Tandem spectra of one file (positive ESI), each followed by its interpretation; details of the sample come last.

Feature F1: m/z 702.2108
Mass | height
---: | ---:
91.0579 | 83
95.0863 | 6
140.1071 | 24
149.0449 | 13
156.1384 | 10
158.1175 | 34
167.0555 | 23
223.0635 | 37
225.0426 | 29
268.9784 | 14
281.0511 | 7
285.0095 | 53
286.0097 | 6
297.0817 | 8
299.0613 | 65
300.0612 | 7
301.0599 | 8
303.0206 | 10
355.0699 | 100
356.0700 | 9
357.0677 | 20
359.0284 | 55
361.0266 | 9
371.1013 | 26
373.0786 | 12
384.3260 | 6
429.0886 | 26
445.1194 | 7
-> Likely siloxane background ion. Elutes at 725 s.

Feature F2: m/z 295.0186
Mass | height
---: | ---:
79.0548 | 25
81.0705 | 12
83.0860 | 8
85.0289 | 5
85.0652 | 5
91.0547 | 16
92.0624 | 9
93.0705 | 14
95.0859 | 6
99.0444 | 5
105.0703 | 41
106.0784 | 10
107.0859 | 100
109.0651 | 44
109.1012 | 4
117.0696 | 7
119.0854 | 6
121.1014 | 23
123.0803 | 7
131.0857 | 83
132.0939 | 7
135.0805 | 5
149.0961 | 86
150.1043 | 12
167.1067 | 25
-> Fragments with one fitting formula: 93.0705 C7H9+, 91.0547 C7H7+, 85.0289 C4H5O2+, 83.0860 C6H11+, 81.0705 C6H9+, 79.0548 C6H7+. Elutes at 713 s.

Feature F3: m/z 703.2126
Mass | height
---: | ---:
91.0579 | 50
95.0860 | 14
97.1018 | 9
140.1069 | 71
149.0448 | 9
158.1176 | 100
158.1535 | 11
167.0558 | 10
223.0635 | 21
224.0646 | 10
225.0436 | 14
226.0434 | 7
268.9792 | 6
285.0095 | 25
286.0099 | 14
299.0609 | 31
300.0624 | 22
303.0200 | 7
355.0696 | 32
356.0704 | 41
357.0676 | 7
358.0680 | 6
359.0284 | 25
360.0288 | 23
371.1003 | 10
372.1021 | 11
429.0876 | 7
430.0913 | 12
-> Likely siloxane background ion. A better scan would help confirm this. Elutes at 725 s.

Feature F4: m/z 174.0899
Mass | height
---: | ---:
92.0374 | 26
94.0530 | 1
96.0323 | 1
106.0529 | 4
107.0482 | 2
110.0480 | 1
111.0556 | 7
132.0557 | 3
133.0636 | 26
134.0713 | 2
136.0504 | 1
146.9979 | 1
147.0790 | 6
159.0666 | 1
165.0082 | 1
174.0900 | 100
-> Neutral losses: HCN to 147.0790. Fragments with one fitting formula: 159.0666 C8H7N4+, 134.0713 C7H8N3+, 132.0557 C7H6N3+. Elutes at 711 s.

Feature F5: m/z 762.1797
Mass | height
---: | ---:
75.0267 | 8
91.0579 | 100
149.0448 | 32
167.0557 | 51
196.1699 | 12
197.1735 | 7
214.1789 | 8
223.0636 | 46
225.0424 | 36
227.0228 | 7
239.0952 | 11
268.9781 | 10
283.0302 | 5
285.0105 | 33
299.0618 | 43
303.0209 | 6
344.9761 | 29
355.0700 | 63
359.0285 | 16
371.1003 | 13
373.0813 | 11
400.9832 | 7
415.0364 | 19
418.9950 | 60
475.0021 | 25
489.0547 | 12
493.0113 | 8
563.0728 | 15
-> Likely siloxane background ion. Elutes at 714 s.

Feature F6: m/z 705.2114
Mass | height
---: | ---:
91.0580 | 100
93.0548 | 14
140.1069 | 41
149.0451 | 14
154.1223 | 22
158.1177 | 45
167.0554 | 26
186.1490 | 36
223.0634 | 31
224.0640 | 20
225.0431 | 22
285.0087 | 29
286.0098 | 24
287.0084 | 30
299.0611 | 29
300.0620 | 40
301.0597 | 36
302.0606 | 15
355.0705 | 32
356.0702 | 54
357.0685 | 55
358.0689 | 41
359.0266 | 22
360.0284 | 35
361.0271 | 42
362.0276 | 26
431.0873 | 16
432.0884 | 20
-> Fragments with one fitting formula: 158.1177 C8H16NO2+, 149.0451 C5H9O5+, 93.0548 C3H9O3+. Elutes at 709 s.

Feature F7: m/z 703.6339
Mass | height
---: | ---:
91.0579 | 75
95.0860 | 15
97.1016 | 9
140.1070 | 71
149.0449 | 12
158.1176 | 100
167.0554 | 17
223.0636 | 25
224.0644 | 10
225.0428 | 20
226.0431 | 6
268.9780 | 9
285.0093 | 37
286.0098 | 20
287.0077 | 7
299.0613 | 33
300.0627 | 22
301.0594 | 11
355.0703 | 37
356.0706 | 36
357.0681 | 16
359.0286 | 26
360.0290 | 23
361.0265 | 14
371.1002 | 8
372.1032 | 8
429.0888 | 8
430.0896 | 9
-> Tentative composition C44H83N2O4+. Another ion of the same compound would help confirm this. Elutes at 712 s.

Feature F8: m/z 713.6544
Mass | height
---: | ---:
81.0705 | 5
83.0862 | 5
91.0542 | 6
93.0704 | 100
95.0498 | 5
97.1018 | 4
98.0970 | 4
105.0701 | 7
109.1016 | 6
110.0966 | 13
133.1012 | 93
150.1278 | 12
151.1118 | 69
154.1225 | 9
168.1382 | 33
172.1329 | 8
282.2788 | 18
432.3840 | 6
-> Formula candidates: C46H85N2O3+ 0.67. The first would be C46H84N2O3 as [M+H]+. Under C46H85N2O3+: fragments: 432.3840 C28H50NO2+, 172.1329 C9H18NO2+, 168.1382 C10H18NO+, 154.1225 C9H16NO+, 151.1118 C10H15O+, 150.1278 C10H16N+, 133.1012 C10H13+, 110.0966 C7H12N+, 109.1016 C8H13+, 105.0701 C8H9+, 98.0970 C6H12N+, 97.1018 C7H13+, 95.0498 C6H7O+, 93.0704 C7H9+, 91.0542 C7H7+, 83.0862 C6H11+, 81.0705 C6H9+. Elutes at 718 s.

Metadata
Source given for the study: environmental samples
Acquired on: Q Exactive
Study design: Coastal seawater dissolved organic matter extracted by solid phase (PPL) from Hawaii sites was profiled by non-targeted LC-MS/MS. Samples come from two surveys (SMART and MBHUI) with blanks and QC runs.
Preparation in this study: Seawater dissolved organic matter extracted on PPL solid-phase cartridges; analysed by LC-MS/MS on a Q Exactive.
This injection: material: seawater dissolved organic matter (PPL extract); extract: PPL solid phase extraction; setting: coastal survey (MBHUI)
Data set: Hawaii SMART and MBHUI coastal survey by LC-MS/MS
